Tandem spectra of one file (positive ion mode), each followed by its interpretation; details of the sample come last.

{"id": "F1", "precursor_mz": 474.0984, "charge_state": "1+", "msms": [[123.0416, 42, "C5H8NaO2+"], [123.0806, 45, "C8H11O+"], [166.0477, 999, "C6H9NNaO3+"], [167.0508, 46], [167.0818, 103], [199.0538, 54], [291.0476, 65, "C18H11O2S+ (C6H10NNaO4 lost)"], [303.0457, 42, "C17H12NaO2S+ (C7H9NO4 lost)"], [331.0405, 254, "C18H12NaO3S+ (C6H9NO3 lost)"], [332.0743, 161, "C20H14NO2S+ (C4H7NaO4 lost)"], [356.0719, 99, "C20H15NNaO2S+ (C4H6O4 lost)"], [372.0669, 49, "C20H15NNaO3S+ (C4H6O3 lost)"], [446.1038, 285, "C23H21NNaO5S+ (CO lost)"], [474.0991, 588, "precursor"]]}
Assignment: Likely formula C24H21NO6S ([M+Na]+, ion C24H21NNaO6S+). Another ion of the same compound would help confirm this. Estimated probability 0.72. Retention time: 323 s.

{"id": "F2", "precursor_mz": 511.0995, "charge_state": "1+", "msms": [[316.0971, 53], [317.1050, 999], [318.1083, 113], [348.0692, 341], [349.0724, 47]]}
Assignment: Formula candidates: C25H23N2O6S2+, score 0.14. Retention time: 324 s.

{"id": "F3", "precursor_mz": 374.1388, "charge_state": "1+", "msms": [[123.0807, 49, "C8H11O+"], [311.0706, 165, "C21H11O3+ (C2H9NO lost)"], [311.1070, 106, "C22H15O2+ (CH5NO2 lost)"], [328.0734, 110, "C21H12O4+•"], [329.0809, 90, "C21H13O4+ (C2H7N lost)"], [329.1183, 73, "C22H17O3+ (CH3NO lost)"], [339.1021, 166, "C23H15O3+ (H2O + NH3 lost)"], [357.1126, 999, "C23H17O4+ (NH3 lost)"], [358.1157, 130], [374.1393, 137, "precursor"]]}
Assignment: Tentative composition C23H20NO4+. Estimated probability 0.81. Retention time: 323 s.

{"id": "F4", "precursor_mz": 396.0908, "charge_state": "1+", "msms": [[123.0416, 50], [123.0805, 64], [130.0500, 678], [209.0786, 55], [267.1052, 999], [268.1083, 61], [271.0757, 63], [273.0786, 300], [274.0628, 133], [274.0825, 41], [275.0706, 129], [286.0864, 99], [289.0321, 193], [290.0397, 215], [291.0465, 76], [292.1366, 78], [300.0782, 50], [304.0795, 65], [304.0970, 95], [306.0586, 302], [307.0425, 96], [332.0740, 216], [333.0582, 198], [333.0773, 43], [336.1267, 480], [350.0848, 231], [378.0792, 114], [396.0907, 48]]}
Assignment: Mass differences fit H2O to 378.0792, CH2O2 to 350.0848, CH2O2 + H2O to 332.0740. Fragments with one fitting formula: 130.0500 C5H8NO3+, 123.0805 C8H11O+. Retention time: 322 s.

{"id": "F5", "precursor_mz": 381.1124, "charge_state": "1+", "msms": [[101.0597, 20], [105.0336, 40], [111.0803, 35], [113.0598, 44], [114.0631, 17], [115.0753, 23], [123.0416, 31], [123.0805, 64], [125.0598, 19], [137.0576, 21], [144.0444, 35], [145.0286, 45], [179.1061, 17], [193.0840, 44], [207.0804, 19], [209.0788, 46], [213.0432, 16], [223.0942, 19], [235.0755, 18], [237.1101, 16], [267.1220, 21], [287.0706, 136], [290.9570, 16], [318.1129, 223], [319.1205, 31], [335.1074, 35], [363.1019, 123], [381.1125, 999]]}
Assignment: Likely formula C25H16O4 ([M+H]+, ion C25H17O4+). Retention time: 337 s.

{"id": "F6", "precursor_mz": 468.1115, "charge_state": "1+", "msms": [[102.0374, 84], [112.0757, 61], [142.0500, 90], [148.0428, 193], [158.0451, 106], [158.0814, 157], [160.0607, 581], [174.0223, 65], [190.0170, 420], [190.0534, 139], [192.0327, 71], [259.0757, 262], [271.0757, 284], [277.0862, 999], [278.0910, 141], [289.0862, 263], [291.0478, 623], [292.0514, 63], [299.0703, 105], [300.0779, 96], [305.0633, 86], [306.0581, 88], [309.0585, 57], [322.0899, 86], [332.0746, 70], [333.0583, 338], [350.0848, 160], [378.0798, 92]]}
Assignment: Formula candidates: C24H22NO7S+, score 0.89. If right, neutral C24H21NO7S, [M+H]+. Under C24H22NO7S+: fragments: 378.0798 C21H16NO4S+, 350.0848 C20H16NO3S+, 333.0583 C20H13O3S+, 332.0746 C20H14NO2S+, 322.0899 C19H16NO2S+, 309.0585 C18H13O3S+, 306.0581 C18H12NO2S+, 305.0633 C19H13O2S+, 299.0703 C20H11O3+, 291.0478 C18H11O2S+, 289.0862 C19H13O3+, 277.0862 C18H13O3+, 271.0757 C19H11O2+, 259.0757 C18H11O2+, 192.0327 C6H10NO4S+, 190.0534 C7H12NO3S+, 190.0170 C6H8NO4S+, 174.0223 C6H8NO3S+, 160.0607 C6H10NO4+, 158.0814 C7H12NO3+, 158.0451 C6H8NO4+, 148.0428 C5H10NO2S+, 142.0500 C6H8NO3+, 112.0757 C6H10NO+, 102.0374 C4H8NS+. Retention time: 307 s.

{"id": "F7", "precursor_mz": 452.1163, "charge_state": "1+", "msms": [[126.0551, 127, "C6H8NO2+"], [144.0656, 999, "C6H10NO3+"], [176.0378, 76, "C6H10NO3S+"], [271.0756, 360, "C19H11O2+ (C5H11NO4S lost)"], [273.0786, 195], [274.0627, 75], [286.0865, 135, "C19H12NO2+ (C5H10O4S lost)"], [289.0320, 97], [289.0860, 108, "C19H13O3+ (C5H9NO3S lost)"], [290.0397, 135, "C18H10O2S+•"], [291.0476, 194, "C18H11O2S+ (C6H11NO4 lost)"], [299.0706, 102, "C20H11O3+ (C4H11NO3S lost)"], [300.0782, 118, "C20H12O3+•"], [304.0971, 78, "C19H14NO3+ (C5H8O3S lost)"], [305.0634, 116, "C19H13O2S+ (C5H9NO4 lost)"], [306.0585, 608, "C18H12NO2S+ (C6H10O4 lost)"], [307.0427, 120, "C18H11O3S+ (C6H11NO3 lost)"], [307.0619, 69], [315.0476, 77, "C20H11O2S+ (C4H11NO4 lost)"], [332.0743, 319, "C20H14NO2S+ (C4H8O4 lost)"], [333.0584, 629, "C20H13O3S+ (C4H9NO3 lost)"], [334.0616, 83], [350.0849, 610, "C20H16NO3S+ (C4H6O3 lost)"], [351.0882, 68], [378.0798, 653, "C21H16NO4S+ (C3H6O2 lost)"], [379.0851, 119], [396.0904, 439, "C21H18NO5S+ (C3H4O lost)"], [397.0937, 65]]}
Assignment: Likely formula C24H21NO6S ([M+H]+, ion C24H22NO6S+). Estimated probability 0.76. Retention time: 323 s.

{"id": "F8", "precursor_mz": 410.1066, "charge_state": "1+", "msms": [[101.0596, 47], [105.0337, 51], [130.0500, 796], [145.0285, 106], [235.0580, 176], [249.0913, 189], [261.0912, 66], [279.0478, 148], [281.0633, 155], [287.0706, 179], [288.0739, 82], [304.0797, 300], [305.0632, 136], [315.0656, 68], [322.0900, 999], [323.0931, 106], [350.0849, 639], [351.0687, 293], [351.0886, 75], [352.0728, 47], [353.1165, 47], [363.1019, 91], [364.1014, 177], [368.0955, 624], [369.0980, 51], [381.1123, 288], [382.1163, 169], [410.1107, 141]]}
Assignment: Mass differences fit C2H2O to 368.0955, CH2O2 to 364.1014, C2H4O2 to 350.0849, C5H7NO3 to 281.0633. Fragments with one fitting formula: 130.0500 C5H8NO3+. Formula candidates: C22H20NO5S+, score 0.11. Retention time: 314 s.

{"id": "F9", "precursor_mz": 394.1109, "charge_state": "1+", "msms": [[118.0322, 298, "C4H8NOS+"], [271.0755, 60, "C19H11O2+ (C3H9NO2S lost)"], [273.0786, 125, "C18H11NO2+•"], [274.0627, 328, "C18H10O3+•"], [275.0703, 118, "C18H11O3+ (C4H9NOS lost)"], [277.0859, 49, "C18H13O3+ (C4H7NOS lost)"], [278.0940, 679, "C18H14O3+•"], [279.0474, 67, "C17H11O2S+ (C5H9NO2 lost)"], [279.0974, 65], [283.0756, 63, "C20H11O2+ (C2H9NO2S lost)"], [288.1021, 271, "C19H14NO2+ (C3H6O2S lost)"], [289.0324, 71], [291.0476, 343, "C18H11O2S+ (C4H9NO2 lost)"], [302.0940, 109, "C20H14O3+•"], [306.0586, 477, "C18H12NO2S+ (C4H8O2 lost)"], [306.0950, 560, "C19H16NOS+ (C3H4O3 lost)"], [307.0428, 443, "C18H11O3S+ (C4H9NO lost)"], [307.0615, 58], [307.0975, 56], [308.0457, 52], [316.0794, 80, "C20H14NOS+ (C2H6O3 lost)"], [317.0635, 55, "C20H13O2S+ (C2H7NO2 lost)"], [318.1127, 78, "C20H16NO3+ (C2H4OS lost)"], [334.0899, 999, "C20H16NO2S+ (C2H4O2 lost)"], [335.0739, 353, "C20H15O3S+ (C2H5NO lost)"], [335.0960, 260], [336.0774, 41], [352.1005, 224, "C20H18NO3S+ (C2H2O lost)"]]}
Assignment: Tentative composition C22H20NO4S+. Estimated probability 0.77. Retention time: 326 s.

{"id": "F10", "precursor_mz": 438.1009, "charge_state": "1+", "msms": [[112.0395, 95, "C5H6NO2+"], [130.0501, 999, "C5H8NO3+"], [130.0864, 109], [162.0222, 59, "C5H8NO3S+"], [271.0757, 176, "C19H11O2+ (C4H9NO4S lost)"], [273.0787, 71], [274.0627, 68], [275.0707, 65, "C18H11O3+ (C5H9NO3S lost)"], [278.0942, 70], [289.0321, 41], [289.0862, 63, "C19H13O3+ (C4H7NO3S lost)"], [290.0398, 56], [291.0476, 167, "C18H11O2S+ (C5H9NO4 lost)"], [299.0705, 54, "C20H11O3+ (C3H9NO3S lost)"], [300.0789, 47], [305.0637, 47, "C19H13O2S+ (C4H7NO4 lost)"], [306.0586, 201, "C18H12NO2S+ (C5H8O4 lost)"], [307.0429, 103, "C18H11O3S+ (C5H9NO3 lost)"], [317.1049, 41], [332.0743, 99, "C20H14NO2S+ (C3H6O4 lost)"], [333.0584, 260, "C20H13O3S+ (C3H7NO3 lost)"], [334.0904, 52, "C20H16NO2S+ (C3H4O4 lost)"], [335.0743, 40, "C20H15O3S+ (C3H5NO3 lost)"], [350.0851, 209, "C20H16NO3S+ (C3H4O3 lost)"], [378.0800, 205, "C21H16NO4S+ (C2H4O2 lost)"], [396.0910, 120, "C21H18NO5S+ (C2H2O lost)"], [396.1212, 77]]}
Assignment: Likely formula C23H19NO6S ([M+H]+, ion C23H20NO6S+). Class: Carboxylic acids and derivatives. Estimated probability 0.82. Retention time: 320 s.

{"id": "F11", "precursor_mz": 350.0847, "charge_state": "1+", "msms": [[271.0753, 56, "C19H11O2+ (CH5NOS lost)"], [314.0634, 67, "C20H12NOS+ (2 H2O lost)"], [332.0743, 999, "C20H14NO2S+ (H2O lost)"], [333.0772, 161], [350.0849, 826, "precursor"]]}
Assignment: Likely formula C20H15NO3S ([M+H]+, ion C20H16NO3S+). This scan alone may not settle the call. Estimated probability 0.71. Retention time: 310 s.

{"id": "F12", "precursor_mz": 438.1009, "charge_state": "1+", "msms": [[112.0394, 68, "C5H6NO2+"], [130.0500, 999, "C5H8NO3+"], [130.0863, 43], [162.0221, 49, "C5H8NO3S+"], [271.0756, 103, "C19H11O2+ (C4H9NO4S lost)"], [273.0786, 52], [274.0625, 48], [275.0705, 61, "C18H11O3+ (C5H9NO3S lost)"], [278.0940, 73], [291.0476, 129, "C18H11O2S+ (C5H9NO4 lost)"], [306.0585, 147, "C18H12NO2S+ (C5H8O4 lost)"], [307.0428, 75, "C18H11O3S+ (C5H9NO3 lost)"], [332.0742, 82, "C20H14NO2S+ (C3H6O4 lost)"], [333.0584, 175, "C20H13O3S+ (C3H7NO3 lost)"], [334.0900, 50, "C20H16NO2S+ (C3H4O4 lost)"], [350.0848, 125, "C20H16NO3S+ (C3H4O3 lost)"], [378.0798, 149, "C21H16NO4S+ (C2H4O2 lost)"], [396.0905, 73, "C21H18NO5S+ (C2H2O lost)"]]}
Assignment: Likely formula C23H19NO6S ([M+H]+, ion C23H20NO6S+). Class: Carboxylic acids and derivatives. Estimated probability 0.82. Retention time: 314 s.

{"id": "F13", "precursor_mz": 438.1010, "charge_state": "1+", "msms": [[112.0394, 81, "C5H6NO2+"], [130.0500, 999, "C5H8NO3+"], [162.0221, 99, "C5H8NO3S+"], [271.0756, 326, "C19H11O2+ (C4H9NO4S lost)"], [273.0785, 149], [275.0704, 57, "C18H11O3+ (C5H9NO3S lost)"], [278.0940, 77], [286.0863, 98, "C19H12NO2+ (C4H8O4S lost)"], [289.0320, 73], [289.0861, 109, "C19H13O3+ (C4H7NO3S lost)"], [290.0397, 87], [291.0476, 339, "C18H11O2S+ (C5H9NO4 lost)"], [299.0704, 105, "C20H11O3+ (C3H9NO3S lost)"], [300.0782, 113, "C20H12O3+•"], [304.0970, 59, "C19H14NO3+ (C4H6O3S lost)"], [305.0634, 90, "C19H13O2S+ (C4H7NO4 lost)"], [306.0584, 425, "C18H12NO2S+ (C5H8O4 lost)"], [307.0424, 74, "C18H11O3S+ (C5H9NO3 lost)"], [307.0617, 51], [315.0476, 55, "C20H11O2S+ (C3H9NO4 lost)"], [316.0970, 62, "C20H14NO3+ (C3H6O3S lost)"], [332.0742, 228, "C20H14NO2S+ (C3H6O4 lost)"], [333.0583, 529, "C20H13O3S+ (C3H7NO3 lost)"], [334.0612, 56], [350.0848, 389, "C20H16NO3S+ (C3H4O3 lost)"], [378.0797, 387, "C21H16NO4S+ (C2H4O2 lost)"], [379.0844, 72], [396.0904, 219, "C21H18NO5S+ (C2H2O lost)"]]}
Assignment: Likely formula C23H19NO6S ([M+H]+, ion C23H20NO6S+). Class: Carboxylic acids and derivatives. Estimated probability 0.82. Retention time: 309 s.

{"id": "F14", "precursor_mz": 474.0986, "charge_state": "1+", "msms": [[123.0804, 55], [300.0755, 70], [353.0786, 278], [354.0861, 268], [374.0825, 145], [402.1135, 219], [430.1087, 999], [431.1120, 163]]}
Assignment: Mass differences fit CO2 to 430.1087. Fragments with one fitting formula: 123.0804 C8H11O+. Formula candidates: C24H21NNaO6S+, score 0.20. Retention time: 333 s.

{"id": "F15", "precursor_mz": 438.1010, "charge_state": "1+", "msms": [[101.0598, 60, "C5H9O2+"], [112.0394, 102, "C5H6NO2+"], [114.0916, 128], [123.0806, 90, "C8H11O+"], [130.0501, 999, "C5H8NO3+"], [162.0221, 105, "C5H8NO3S+"], [271.0758, 284, "C19H11O2+ (C4H9NO4S lost)"], [273.0789, 127], [275.0697, 68, "C18H11O3+ (C5H9NO3S lost)"], [278.0941, 105, "C18H14O3+•"], [286.0866, 74, "C19H12NO2+ (C4H8O4S lost)"], [289.0316, 62], [289.0858, 82, "C19H13O3+ (C4H7NO3S lost)"], [290.0395, 63], [291.0477, 256, "C18H11O2S+ (C5H9NO4 lost)"], [299.0706, 101, "C20H11O3+ (C3H9NO3S lost)"], [300.0782, 85], [304.0970, 73, "C19H14NO3+ (C4H6O3S lost)"], [305.0630, 126, "C19H13O2S+ (C4H7NO4 lost)"], [306.0587, 443, "C18H12NO2S+ (C5H8O4 lost)"], [307.0425, 99, "C18H11O3S+ (C5H9NO3 lost)"], [332.0742, 220, "C20H14NO2S+ (C3H6O4 lost)"], [333.0586, 461, "C20H13O3S+ (C3H7NO3 lost)"], [334.0902, 121, "C20H16NO2S+ (C3H4O4 lost)"], [350.0849, 409, "C20H16NO3S+ (C3H4O3 lost)"], [378.0801, 349, "C21H16NO4S+ (C2H4O2 lost)"], [379.0852, 78], [396.0909, 172, "C21H18NO5S+ (C2H2O lost)"]]}
Assignment: Likely formula C23H19NO6S ([M+H]+, ion C23H20NO6S+). Class: Carboxylic acids and derivatives. Estimated probability 0.82. Retention time: 325 s.

{"id": "F16", "precursor_mz": 322.0903, "charge_state": "1+", "msms": [[105.0336, 93, "C7H5O+"], [230.0965, 107, "C17H12N+ (C2H4O2S lost)"], [234.0915, 115, "C16H12NO+ (C3H4OS lost)"], [248.0530, 100, "C16H10NS+ (C3H6O2 lost)"], [248.1072, 48, "C17H14NO+ (C2H2OS lost)"], [260.1072, 78, "C18H14NO+ (CH2OS lost)"], [261.1151, 56], [276.0844, 387, "C18H14NS+ (CH2O2 lost)"], [277.0877, 40], [294.0949, 999, "C18H16NOS+ (CO lost)"], [295.0985, 92], [304.0793, 656, "C19H14NOS+ (H2O lost)"], [305.0828, 82], [322.0899, 179, "precursor"]]}
Assignment: Likely formula C19H15NO2S ([M+H]+, ion C19H16NO2S+). Estimated probability 0.77. Retention time: 328 s.

{"id": "F17", "precursor_mz": 452.1165, "charge_state": "1+", "msms": [[126.0551, 166, "C6H8NO2+"], [144.0657, 999, "C6H10NO3+"], [274.0627, 60], [275.0704, 113, "C18H11O3+ (C6H11NO3S lost)"], [278.0940, 45], [291.0475, 42, "C18H11O2S+ (C6H11NO4 lost)"], [307.0426, 105, "C18H11O3S+ (C6H11NO3 lost)"], [334.0899, 66, "C20H16NO2S+ (C4H6O4 lost)"], [335.0741, 46, "C20H15O3S+ (C4H7NO3 lost)"], [378.0799, 42, "C21H16NO4S+ (C3H6O2 lost)"]]}
Assignment: Likely formula C24H21NO6S ([M+H]+, ion C24H22NO6S+). This scan alone may not settle the call. Estimated probability 0.72. Retention time: 335 s.

{"id": "F18", "precursor_mz": 460.0827, "charge_state": "1+", "msms": [[105.0336, 80, "C7H5O+"], [111.0807, 62, "C7H11O+"], [113.0600, 63, "C6H9O2+"], [123.0418, 130, "C5H8NaO2+"], [123.0804, 131, "C8H11O+"], [137.0576, 64, "C6H10NaO2+"], [137.0961, 64, "C9H13O+"], [152.0321, 835, "C5H7NNaO3+"], [169.0857, 69, "C9H13O3+"], [197.0786, 83], [255.1204, 68], [269.1358, 145], [277.0857, 70, "C18H13O3+ (C5H6NNaO3S lost)"], [281.1497, 115], [290.0635, 66], [303.0452, 94], [329.1573, 70], [331.0409, 273, "C18H12NaO3S+ (C5H7NO3 lost)"], [331.0594, 52, "C20H11O5+ (C3H8NNaOS lost)"], [338.0843, 72, "C19H16NO3S+ (C4H3NaO3 lost)"], [339.0861, 51, "C19H15O6+ (C4H4NNaS lost)"], [356.0724, 65, "C20H15NNaO2S+ (C3H4O4 lost)"], [372.0659, 51, "C20H15NNaO3S+ (C3H4O3 lost)"], [382.0749, 61, "C20H16NO5S+ (C3H3NaO lost)"], [418.0735, 86, "C21H17NNaO5S+ (C2H2O lost)"], [431.1953, 66], [432.0883, 567, "C22H19NNaO5S+ (CO lost)"], [460.0831, 999, "precursor"]]}
Assignment: Tentative composition C23H19NNaO6S+. Another ion of the same compound would help confirm this. Estimated probability 0.73. Retention time: 312 s.

{"id": "F19", "precursor_mz": 452.1165, "charge_state": "1+", "msms": [[126.0551, 267, "C6H8NO2+"], [144.0657, 999, "C6H10NO3+"], [273.0556, 46], [274.0627, 330, "C18H10O3+•"], [275.0705, 125, "C18H11O3+ (C6H11NO3S lost)"], [278.0945, 40], [279.0475, 82, "C17H11O2S+ (C7H11NO4 lost)"], [289.0321, 56], [291.0480, 42, "C18H11O2S+ (C6H11NO4 lost)"], [307.0427, 579, "C18H11O3S+ (C6H11NO3 lost)"], [308.0460, 50], [334.0902, 51, "C20H16NO2S+ (C4H6O4 lost)"], [335.0742, 389, "C20H15O3S+ (C4H7NO3 lost)"], [336.0772, 42], [368.0952, 47, "C20H18NO4S+ (C4H4O2 lost)"]]}
Assignment: Likely formula C24H21NO6S ([M+H]+, ion C24H22NO6S+). This scan alone may not settle the call. Estimated probability 0.72. Retention time: 317 s.

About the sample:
Species: Streptomyces sp.
Instrument: Q Exactive
Extract: methanol
Time: 14 days
Material: culture extract
Method: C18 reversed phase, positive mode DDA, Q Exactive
Medium: ISP-2 agar
Dataset: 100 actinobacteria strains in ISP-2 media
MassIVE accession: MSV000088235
